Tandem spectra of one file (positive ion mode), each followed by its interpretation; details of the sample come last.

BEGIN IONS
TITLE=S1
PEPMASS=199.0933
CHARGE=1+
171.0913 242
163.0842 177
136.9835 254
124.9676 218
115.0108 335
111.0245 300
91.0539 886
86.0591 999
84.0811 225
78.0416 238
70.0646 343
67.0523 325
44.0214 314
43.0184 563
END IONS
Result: Mass differences fit C5H8O4 to 67.0523. Small ions: 70.0646 C4H8N+, 43.0184 C2H3O+. Commonly read as 70.0646 (proline immonium), though other structures fit. No confident formula. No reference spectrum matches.

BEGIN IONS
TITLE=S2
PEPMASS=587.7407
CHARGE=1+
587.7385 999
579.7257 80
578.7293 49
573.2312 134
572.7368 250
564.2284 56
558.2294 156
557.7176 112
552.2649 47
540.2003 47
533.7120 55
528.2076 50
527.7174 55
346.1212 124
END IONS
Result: Mass differences fit 3 H2O to 533.7120, C2H4O2 to 527.7174. No confident formula. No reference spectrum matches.

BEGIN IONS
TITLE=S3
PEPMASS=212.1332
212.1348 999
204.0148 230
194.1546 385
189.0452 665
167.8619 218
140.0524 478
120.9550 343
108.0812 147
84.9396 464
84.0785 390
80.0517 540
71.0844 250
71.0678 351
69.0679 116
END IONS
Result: No confident formula. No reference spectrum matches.

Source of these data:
Organism: Homo sapiens
Instrument: 6545 Q-TOF LC/MS
Dataset: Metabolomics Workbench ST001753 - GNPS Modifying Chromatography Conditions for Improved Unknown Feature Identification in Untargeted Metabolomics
Keywords: GNPS
